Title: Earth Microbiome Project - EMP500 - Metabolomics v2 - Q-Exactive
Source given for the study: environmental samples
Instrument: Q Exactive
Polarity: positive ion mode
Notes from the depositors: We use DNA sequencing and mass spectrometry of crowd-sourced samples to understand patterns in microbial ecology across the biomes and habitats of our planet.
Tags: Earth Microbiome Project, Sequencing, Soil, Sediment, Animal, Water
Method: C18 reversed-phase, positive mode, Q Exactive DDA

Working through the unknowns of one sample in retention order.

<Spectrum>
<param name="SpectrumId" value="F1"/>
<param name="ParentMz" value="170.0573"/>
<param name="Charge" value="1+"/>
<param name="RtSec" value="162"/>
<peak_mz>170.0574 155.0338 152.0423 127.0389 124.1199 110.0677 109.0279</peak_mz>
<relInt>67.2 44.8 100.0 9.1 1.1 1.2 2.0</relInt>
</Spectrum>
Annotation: Ion formula probably C9H9NNaO+. Another ion of the same compound would help confirm this.

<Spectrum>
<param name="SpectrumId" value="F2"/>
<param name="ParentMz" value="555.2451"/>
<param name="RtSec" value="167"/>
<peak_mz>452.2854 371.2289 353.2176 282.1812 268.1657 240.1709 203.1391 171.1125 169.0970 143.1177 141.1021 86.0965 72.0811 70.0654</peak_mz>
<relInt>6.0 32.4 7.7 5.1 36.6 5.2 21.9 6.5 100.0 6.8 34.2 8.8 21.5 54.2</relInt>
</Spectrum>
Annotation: C28H35N4O8+; most likely C28H34N4O8 as [M+H]+. No structure assigned. Estimated probability 0.79.
Fragment ions: 282.1812: C14H24N3O3+; 268.1657: C13H22N3O3+; 240.1709: C12H22N3O2+; 203.1391: C9H19N2O3+; 171.1125: C8H15N2O2+; 169.0970: C8H13N2O2+; 143.1177: C7H15N2O+; 141.1021: C7H13N2O+; 86.0965: C5H12N+; 72.0811: C4H10N+; 70.0654: C4H8N+
Candidates for C28H34N4O8 [M+H]+, with the chance of each: COc1c(NC(=O)C(NC(=O)C2CCCN2C(=O)C(C)N)C(C)C)cc2oc(=O)c3c(C)c2c1C(=O)CCC3=O, p=32%; CONc1cc2oc(=O)c3c(C)c2c(c1C(=O)C(NC(=O)C1CCCN1C(=O)C(C)N)C(C)C)C(=O)CCC3=O, p=19%; CN1CCN(CC(=O)c2ccc(O)c3c2CC2CC4C(N(C)C)C(=O)C(C(N)=O)=C(O)C4(O)C(=O)C2=C3O)CC1, p=6%; not listed, p=43%

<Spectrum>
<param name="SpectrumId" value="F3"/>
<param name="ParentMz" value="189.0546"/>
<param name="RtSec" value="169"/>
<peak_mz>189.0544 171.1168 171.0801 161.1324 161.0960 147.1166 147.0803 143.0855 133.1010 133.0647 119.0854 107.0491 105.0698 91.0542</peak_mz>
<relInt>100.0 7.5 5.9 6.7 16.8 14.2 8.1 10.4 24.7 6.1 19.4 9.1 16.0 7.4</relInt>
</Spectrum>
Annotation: Ion formula probably C11H9O3+. Another ion of the same compound would help confirm this.

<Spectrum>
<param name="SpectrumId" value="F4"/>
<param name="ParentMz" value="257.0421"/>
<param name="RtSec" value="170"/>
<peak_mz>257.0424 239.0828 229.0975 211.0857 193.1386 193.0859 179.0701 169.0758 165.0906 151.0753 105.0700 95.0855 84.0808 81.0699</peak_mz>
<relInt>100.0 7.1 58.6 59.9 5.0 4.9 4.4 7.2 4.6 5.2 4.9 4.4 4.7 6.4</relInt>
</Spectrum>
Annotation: Small ions: 105.0700 C8H9+. No confident formula. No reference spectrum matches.

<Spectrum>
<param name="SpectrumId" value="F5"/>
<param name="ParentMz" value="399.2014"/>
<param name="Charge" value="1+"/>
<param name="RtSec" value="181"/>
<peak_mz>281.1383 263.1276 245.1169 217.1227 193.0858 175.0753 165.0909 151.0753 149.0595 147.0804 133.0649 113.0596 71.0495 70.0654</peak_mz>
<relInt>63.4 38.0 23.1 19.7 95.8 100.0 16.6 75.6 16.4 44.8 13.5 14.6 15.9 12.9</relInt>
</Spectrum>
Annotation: Small ions: 151.0753 C9H11O2+, 113.0596 C6H9O2+, 71.0495 C4H7O+, 70.0654 C4H8N+. No confident formula. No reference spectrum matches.

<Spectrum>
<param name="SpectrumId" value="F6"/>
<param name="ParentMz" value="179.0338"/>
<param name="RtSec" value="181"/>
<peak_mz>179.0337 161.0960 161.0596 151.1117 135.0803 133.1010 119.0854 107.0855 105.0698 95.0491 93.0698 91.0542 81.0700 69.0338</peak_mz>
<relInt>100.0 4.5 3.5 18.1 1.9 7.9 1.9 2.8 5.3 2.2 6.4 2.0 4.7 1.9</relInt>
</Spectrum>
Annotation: Ion formula probably C9H7O4+. May be an in-source fragment.

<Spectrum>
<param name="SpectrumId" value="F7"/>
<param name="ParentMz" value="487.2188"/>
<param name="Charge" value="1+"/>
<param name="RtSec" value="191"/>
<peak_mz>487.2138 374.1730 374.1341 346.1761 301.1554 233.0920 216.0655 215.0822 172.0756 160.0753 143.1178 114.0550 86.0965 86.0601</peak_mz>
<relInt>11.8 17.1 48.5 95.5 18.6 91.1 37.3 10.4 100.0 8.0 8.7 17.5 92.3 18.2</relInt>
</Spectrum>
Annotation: Ion formula probably C24H31N4O7+. Estimated probability 0.51.
Fragment ions: 487.2138: precursor; 374.1341: C18H20N3O6+; 346.1761: C18H24N3O4+; 301.1554: C17H21N2O3+; 233.0920: C12H13N2O3+; 216.0655: C12H10NO3+; 215.0822: C12H11N2O2+; 172.0756: C11H10NO+; 160.0753: C10H10NO+; 143.1178: C7H15N2O+; 114.0550: C5H8NO2+; 86.0965: C5H12N+; 86.0601: C4H8NO+

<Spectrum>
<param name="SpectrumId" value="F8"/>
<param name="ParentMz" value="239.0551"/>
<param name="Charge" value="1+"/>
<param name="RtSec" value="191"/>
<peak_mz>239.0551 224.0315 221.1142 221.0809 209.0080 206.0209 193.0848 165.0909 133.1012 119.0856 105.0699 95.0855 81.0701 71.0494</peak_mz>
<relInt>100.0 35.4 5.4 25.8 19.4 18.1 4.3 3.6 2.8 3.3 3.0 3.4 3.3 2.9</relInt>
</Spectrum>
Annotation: Ion formula probably C11H11O6+. Estimated probability 0.89.
Fragment ions: 239.0551: precursor; 224.0315: C10H8O6+•; 209.0080: C9H5O6+ loss of C2H6; 206.0209: C10H6O5+•; 105.0699: C8H9+; 71.0494: C4H7O+
Candidates for C11H10O6 [M+H]+, with the chance of each: 5,7-dihydroxy-2,6-dimethoxychromen-4-one, COc1cc(=O)c2c(O)c(OC)c(O)cc2o1, p=19%; 6,8-Dihydroxy-5,7-dimethoxycoumarin, COc1c(O)c(OC)c2ccc(=O)oc2c1O, p=7%; not listed, p=74%

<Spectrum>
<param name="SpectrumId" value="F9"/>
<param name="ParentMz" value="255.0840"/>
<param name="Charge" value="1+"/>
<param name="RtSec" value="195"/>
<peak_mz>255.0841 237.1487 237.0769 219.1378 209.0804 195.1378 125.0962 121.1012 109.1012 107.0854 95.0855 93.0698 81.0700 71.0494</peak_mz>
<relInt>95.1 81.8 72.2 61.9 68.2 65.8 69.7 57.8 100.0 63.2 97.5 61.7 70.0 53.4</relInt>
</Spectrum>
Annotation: Ion formula probably C10H16NaO6+. This spectrum alone may not be enough to confirm it. Estimated probability 0.66.
Fragment ions: 255.0841: precursor; 125.0962: C8H13O+; 109.1012: C8H13+; 107.0854: C8H11+; 95.0855: C7H11+; 93.0698: C7H9+; 81.0700: C6H9+; 71.0494: C4H7O+

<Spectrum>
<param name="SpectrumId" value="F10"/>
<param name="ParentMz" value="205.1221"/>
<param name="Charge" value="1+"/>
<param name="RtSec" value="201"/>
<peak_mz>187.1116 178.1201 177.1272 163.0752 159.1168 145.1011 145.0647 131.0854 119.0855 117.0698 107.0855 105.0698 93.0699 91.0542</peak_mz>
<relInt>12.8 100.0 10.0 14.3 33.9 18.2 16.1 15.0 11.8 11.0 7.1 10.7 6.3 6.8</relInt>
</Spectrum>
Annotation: Losses from the precursor: H2O to 187.1116, C3H6 to 163.0752, CH2O2 to 159.1168, C2H4O2 to 145.1011. Small ions: 159.1168 C12H15+, 145.1011 C11H13+, 131.0854 C10H11+, 119.0855 C9H11+, 117.0698 C9H9+, 107.0855 C8H11+, 105.0698 C8H9+, 93.0699 C7H9+, 91.0542 C7H7+. No confident formula. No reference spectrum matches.

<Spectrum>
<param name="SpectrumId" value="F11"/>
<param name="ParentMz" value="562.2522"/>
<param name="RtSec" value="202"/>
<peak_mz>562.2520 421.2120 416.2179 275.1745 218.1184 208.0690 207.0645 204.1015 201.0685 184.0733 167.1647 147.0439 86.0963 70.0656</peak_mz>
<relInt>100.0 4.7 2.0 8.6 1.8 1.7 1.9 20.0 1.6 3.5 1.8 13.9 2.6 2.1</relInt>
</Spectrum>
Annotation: C29H37N3NaO7+; most likely C29H37N3O7 as [M+Na]+. No structure assigned. Another ion of the same compound would help confirm this. Estimated probability 0.74.
Fragment ions: 562.2520: precursor; 421.2120: C25H29N2O4+; 416.2179: C22H30N3O5+; 275.1745: C16H23N2O2+; 218.1184: C13H16NO2+; 208.0690: C7H11N3NaO3+; 207.0645: C11H11O4+; 204.1015: C12H14NO2+; 184.0733: C10H11NNaO+; 147.0439: C9H7O2+; 86.0963: C5H12N+; 70.0656: C4H8N+

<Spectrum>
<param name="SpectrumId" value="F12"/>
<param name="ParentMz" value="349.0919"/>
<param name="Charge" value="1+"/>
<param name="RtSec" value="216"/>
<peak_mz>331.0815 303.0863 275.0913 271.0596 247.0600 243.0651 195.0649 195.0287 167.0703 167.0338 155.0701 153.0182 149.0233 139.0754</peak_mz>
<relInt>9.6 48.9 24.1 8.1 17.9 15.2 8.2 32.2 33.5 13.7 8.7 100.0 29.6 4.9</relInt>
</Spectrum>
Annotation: Tentatively Dihydrosyringetin, COc1cc(C2Oc3cc(O)cc(O)c3C(=O)C2O)cc(OC)c1O or a related isomer (C17H16O8, [M+H]+). Likely class: Flavonoids. Estimated probability 0.50.
Fragment ions: 331.0815: C17H15O7+ loss of H2O; 303.0863: C16H15O6+ loss of CH2O2; 275.0913: C15H15O5+ loss of C2H2O3; 271.0596: C15H11O5+ loss of C2H6O3; 247.0600: C13H11O5+; 243.0651: C14H11O4+; 195.0649: C10H11O4+; 195.0287: C9H7O5+; 167.0703: C9H11O3+; 167.0338: C8H7O4+; 155.0701: C8H11O3+; 153.0182: C7H5O4+; 149.0233: C8H5O3+; 139.0754: C8H11O2+
Candidates for C17H16O8 [M+H]+, with the chance of each: Dihydrosyringetin, COc1cc(C2Oc3cc(O)cc(O)c3C(=O)C2O)cc(OC)c1O, p=11%; not listed, p=89%

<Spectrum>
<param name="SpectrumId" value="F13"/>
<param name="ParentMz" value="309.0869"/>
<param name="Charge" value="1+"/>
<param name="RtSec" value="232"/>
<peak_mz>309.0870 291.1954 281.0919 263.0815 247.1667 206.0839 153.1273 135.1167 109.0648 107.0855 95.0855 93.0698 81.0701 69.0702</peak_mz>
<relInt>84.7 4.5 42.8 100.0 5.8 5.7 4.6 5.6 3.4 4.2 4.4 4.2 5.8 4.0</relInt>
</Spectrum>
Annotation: Likely Flazin, O=C(O)c1cc2c([nH]c3ccccc32)c(-c2ccc(CO)o2)n1 (C17H12N2O4, [M+H]+). Estimated probability 0.73.
Fragment ions: 309.0870: precursor; 281.0919: C16H13N2O3+ loss of CO; 263.0815: C16H11N2O2+ loss of CH2O2
Candidates for C17H12N2O4 [M+H]+, with the chance of each: Flazin, O=C(O)c1cc2c([nH]c3ccccc32)c(-c2ccc(CO)o2)n1, p=73%; not listed, p=27%

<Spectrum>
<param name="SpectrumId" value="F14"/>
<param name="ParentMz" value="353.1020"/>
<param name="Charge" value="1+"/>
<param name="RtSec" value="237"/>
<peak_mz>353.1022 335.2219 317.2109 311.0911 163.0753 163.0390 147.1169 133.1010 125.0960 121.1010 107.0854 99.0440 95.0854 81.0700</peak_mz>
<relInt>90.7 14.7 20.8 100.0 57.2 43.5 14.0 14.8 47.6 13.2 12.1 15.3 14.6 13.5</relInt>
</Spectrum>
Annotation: Ion formula probably C20H17O6+. Estimated probability 0.55.
Fragment ions: 353.1022: precursor; 311.0911: C18H15O5+ loss of C2H2O; 163.0753: C10H11O2+; 163.0390: C9H7O3+; 107.0854: C8H11+; 99.0440: C5H7O2+; 81.0700: C6H9+

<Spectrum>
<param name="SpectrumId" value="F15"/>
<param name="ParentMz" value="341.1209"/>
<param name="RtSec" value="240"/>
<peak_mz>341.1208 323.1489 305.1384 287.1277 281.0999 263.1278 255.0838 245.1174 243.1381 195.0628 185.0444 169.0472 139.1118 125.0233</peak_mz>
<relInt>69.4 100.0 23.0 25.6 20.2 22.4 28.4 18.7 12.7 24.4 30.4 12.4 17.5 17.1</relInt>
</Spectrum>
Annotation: Ion formula probably C14H22NaO8+.

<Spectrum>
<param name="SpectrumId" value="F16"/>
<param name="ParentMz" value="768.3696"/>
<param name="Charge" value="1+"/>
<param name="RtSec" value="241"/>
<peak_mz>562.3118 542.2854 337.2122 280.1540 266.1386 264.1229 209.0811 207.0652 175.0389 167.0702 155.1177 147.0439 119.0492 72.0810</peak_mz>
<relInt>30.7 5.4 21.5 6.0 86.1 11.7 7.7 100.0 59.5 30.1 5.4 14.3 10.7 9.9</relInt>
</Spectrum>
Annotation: Small ions: 155.1177 C8H15N2O+, 72.0810 C4H10N+. No confident formula. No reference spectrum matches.

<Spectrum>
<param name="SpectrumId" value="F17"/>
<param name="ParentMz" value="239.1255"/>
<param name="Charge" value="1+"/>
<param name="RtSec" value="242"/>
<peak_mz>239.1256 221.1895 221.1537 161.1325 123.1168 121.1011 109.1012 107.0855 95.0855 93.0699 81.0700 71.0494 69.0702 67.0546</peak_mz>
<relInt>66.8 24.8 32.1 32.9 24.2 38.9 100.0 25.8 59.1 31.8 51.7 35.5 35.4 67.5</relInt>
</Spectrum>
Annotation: Ion formula probably C11H20NaO4+. This spectrum alone may not be enough to confirm it. Estimated probability 0.75.
Fragment ions: 239.1256: precursor; 123.1168: C9H15+; 109.1012: C8H13+; 107.0855: C8H11+; 95.0855: C7H11+; 93.0699: C7H9+; 81.0700: C6H9+; 71.0494: C4H7O+; 69.0702: C5H9+; 67.0546: C5H7+

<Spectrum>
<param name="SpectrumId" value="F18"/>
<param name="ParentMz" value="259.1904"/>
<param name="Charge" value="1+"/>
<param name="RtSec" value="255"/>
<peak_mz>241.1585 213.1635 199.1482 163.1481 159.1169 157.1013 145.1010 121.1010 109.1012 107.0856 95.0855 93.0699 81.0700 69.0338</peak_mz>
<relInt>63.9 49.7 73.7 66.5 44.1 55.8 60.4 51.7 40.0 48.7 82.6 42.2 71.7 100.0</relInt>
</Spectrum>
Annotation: Ion formula probably C14H27O4+. Estimated probability 0.80.
Fragment ions: 163.1481: C12H19+ loss of C2H8O4; 159.1169: C12H15+; 157.1013: C12H13+; 145.1010: C11H13+; 109.1012: C8H13+; 107.0856: C8H11+; 95.0855: C7H11+; 93.0699: C7H9+; 81.0700: C6H9+; 69.0338: C4H5O+

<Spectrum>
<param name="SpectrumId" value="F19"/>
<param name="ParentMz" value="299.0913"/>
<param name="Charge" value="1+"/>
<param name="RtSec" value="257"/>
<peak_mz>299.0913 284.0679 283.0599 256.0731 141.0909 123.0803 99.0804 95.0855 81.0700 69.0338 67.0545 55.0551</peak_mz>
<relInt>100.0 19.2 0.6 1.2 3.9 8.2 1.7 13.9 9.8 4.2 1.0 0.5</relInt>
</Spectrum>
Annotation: C17H15O5+; most likely C17H14O5 as [M+H]+. No structure assigned. Likely class: Flavonoids. Estimated probability 1.00.
Fragment ions: 299.0913: precursor; 284.0679: C16H12O5+•; 81.0700: C6H9+; 69.0338: C4H5O+; 67.0545: C5H7+
Candidates for C17H14O5 [M+H]+, with the chance of each: 8-desmethyl-sideroxylin, COc1cc2oc(-c3ccc(O)cc3)cc(=O)c2c(O)c1C, p=7%; 7-hydroxy-8-methoxy-2-(4-methoxyphenyl)chromen-4-one, COc1ccc(-c2cc(=O)c3ccc(O)c(OC)c3o2)cc1, p=7%; not listed, p=86%

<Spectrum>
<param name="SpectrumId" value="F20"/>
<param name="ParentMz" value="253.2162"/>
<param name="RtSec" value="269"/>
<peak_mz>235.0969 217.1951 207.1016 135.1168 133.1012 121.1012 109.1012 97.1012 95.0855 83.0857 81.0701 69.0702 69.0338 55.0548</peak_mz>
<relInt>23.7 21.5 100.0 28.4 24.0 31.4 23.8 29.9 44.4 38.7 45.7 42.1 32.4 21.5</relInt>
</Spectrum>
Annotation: The ion is C16H29O2+. Estimated probability 1.00.
Fragment ions: 217.1951: C16H25+ loss of 2 H2O; 135.1168: C10H15+; 133.1012: C10H13+; 109.1012: C8H13+; 97.1012: C7H13+; 95.0855: C7H11+; 83.0857: C6H11+; 81.0701: C6H9+; 69.0702: C5H9+; 69.0338: C4H5O+; 55.0548: C4H7+

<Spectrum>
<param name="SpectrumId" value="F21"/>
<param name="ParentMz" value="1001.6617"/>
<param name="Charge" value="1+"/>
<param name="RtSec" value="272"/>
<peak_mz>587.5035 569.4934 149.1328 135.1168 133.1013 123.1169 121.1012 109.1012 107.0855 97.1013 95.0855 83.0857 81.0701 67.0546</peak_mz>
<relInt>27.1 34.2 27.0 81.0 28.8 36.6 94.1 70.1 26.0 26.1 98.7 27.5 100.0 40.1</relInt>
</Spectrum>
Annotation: Small ions: 149.1328 C11H17+, 135.1168 C10H15+, 133.1013 C10H13+, 123.1169 C9H15+, 109.1012 C8H13+, 107.0855 C8H11+, 97.1013 C7H13+, 95.0855 C7H11+, 83.0857 C6H11+, 81.0701 C6H9+, 67.0546 C5H7+. No confident formula. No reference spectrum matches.

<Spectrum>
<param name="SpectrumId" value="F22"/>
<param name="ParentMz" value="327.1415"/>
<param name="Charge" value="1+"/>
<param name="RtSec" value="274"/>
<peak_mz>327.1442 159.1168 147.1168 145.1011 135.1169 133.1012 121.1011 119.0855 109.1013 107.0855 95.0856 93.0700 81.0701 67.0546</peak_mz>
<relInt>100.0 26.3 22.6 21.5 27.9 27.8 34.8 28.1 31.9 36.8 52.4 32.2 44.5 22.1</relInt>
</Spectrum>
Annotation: Small ions: 159.1168 C12H15+, 147.1168 C11H15+, 145.1011 C11H13+, 135.1169 C10H15+, 133.1012 C10H13+, 119.0855 C9H11+, 109.1013 C8H13+, 107.0855 C8H11+, 95.0856 C7H11+, 93.0700 C7H9+, 81.0701 C6H9+, 67.0546 C5H7+. Ranked ion formulas (unconfirmed): C14H24NaO7+ (96% of fragment height); C20H23O2S+ (96% of fragment height). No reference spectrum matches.

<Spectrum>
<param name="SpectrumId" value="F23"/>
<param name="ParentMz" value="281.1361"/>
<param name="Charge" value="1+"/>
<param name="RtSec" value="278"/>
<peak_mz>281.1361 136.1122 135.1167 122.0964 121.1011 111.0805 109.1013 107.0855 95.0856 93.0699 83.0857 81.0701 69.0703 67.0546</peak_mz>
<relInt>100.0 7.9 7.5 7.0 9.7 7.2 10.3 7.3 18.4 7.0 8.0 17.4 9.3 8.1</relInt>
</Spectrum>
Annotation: C13H22NaO5+; most likely C13H22O5 as [M+Na]+. No structure assigned. Estimated probability 0.72.
Fragment ions: 281.1361: precursor; 135.1167: C10H15+; 111.0805: C7H11O+; 109.1013: C8H13+; 107.0855: C8H11+; 95.0856: C7H11+; 93.0699: C7H9+; 83.0857: C6H11+; 81.0701: C6H9+; 69.0703: C5H9+; 67.0546: C5H7+

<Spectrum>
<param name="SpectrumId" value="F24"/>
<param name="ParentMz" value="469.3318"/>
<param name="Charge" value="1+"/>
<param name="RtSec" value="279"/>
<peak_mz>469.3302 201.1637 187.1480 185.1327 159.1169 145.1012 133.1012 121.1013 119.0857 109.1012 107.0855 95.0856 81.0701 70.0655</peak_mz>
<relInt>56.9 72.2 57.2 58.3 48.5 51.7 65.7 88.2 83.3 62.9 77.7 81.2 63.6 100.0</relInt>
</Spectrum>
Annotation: Small ions: 159.1169 C12H15+, 145.1012 C11H13+, 133.1012 C10H13+, 119.0857 C9H11+, 109.1012 C8H13+, 107.0855 C8H11+, 95.0856 C7H11+, 81.0701 C6H9+, 70.0655 C4H8N+. Possible markers: 70.0655 (proline immonium). No confident formula. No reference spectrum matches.

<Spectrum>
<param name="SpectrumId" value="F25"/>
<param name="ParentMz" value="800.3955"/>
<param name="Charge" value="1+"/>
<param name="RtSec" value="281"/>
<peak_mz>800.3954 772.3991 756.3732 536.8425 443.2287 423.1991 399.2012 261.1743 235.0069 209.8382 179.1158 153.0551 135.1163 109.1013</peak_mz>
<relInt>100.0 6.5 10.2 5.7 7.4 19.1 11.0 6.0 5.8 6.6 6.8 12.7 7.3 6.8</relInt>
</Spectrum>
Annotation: Losses from the precursor: CO to 772.3991. Small ions: 153.0551 C8H9O3+, 135.1163 C10H15+, 109.1013 C8H13+. No confident formula. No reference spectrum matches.

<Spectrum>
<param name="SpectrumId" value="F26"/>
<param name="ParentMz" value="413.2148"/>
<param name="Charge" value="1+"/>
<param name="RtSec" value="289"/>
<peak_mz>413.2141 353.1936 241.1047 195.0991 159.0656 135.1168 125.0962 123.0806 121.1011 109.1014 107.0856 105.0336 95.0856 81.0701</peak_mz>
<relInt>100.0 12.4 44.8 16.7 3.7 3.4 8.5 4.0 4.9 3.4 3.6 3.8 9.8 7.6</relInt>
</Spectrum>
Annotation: Losses from the precursor: C2H4O2 to 353.1936. Small ions: 159.0656 C7H11O4+, 135.1168 C10H15+, 125.0962 C8H13O+, 123.0806 C8H11O+, 109.1014 C8H13+, 107.0856 C8H11+, 95.0856 C7H11+, 81.0701 C6H9+. Ranked ion formulas (unconfirmed): C19H34NaO8+ (100% of fragment height). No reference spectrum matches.

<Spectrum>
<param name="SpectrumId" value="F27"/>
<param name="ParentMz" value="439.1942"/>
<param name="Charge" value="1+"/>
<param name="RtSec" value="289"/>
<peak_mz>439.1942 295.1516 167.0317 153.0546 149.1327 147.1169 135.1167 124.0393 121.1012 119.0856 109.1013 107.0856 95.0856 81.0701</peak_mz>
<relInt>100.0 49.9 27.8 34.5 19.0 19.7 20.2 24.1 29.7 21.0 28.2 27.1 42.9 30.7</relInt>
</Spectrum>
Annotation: Small ions: 153.0546 C8H9O3+, 149.1327 C11H17+, 147.1169 C11H15+, 135.1167 C10H15+, 124.0393 C6H6NO2+, 119.0856 C9H11+, 109.1013 C8H13+, 107.0856 C8H11+, 95.0856 C7H11+, 81.0701 C6H9+. Ranked ion formulas (unconfirmed): C20H32NaO9+ (95% of fragment height). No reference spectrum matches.

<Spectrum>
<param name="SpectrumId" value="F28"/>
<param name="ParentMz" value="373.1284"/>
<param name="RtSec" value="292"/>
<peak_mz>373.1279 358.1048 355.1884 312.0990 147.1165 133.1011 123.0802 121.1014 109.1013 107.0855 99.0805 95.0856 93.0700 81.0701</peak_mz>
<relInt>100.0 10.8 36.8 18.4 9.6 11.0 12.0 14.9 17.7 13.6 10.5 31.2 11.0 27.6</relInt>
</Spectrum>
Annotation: Ion formula probably C20H21O7+. Another ion of the same compound would help confirm this. Estimated probability 0.75.
Fragment ions: 373.1279: precursor; 358.1048: C19H18O7+•; 312.0990: C18H16O5+•; 147.1165: C11H15+; 133.1011: C10H13+; 123.0802: C8H11O+; 109.1013: C8H13+; 107.0855: C8H11+; 99.0805: C6H11O+; 95.0856: C7H11+; 93.0700: C7H9+; 81.0701: C6H9+

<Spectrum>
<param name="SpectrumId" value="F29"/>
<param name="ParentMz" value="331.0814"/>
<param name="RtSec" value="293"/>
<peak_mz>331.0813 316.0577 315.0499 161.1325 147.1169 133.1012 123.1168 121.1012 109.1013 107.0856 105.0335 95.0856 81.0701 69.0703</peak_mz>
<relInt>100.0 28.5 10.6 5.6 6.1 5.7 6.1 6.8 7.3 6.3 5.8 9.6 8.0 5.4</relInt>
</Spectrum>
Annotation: The ion is C17H15O7+.
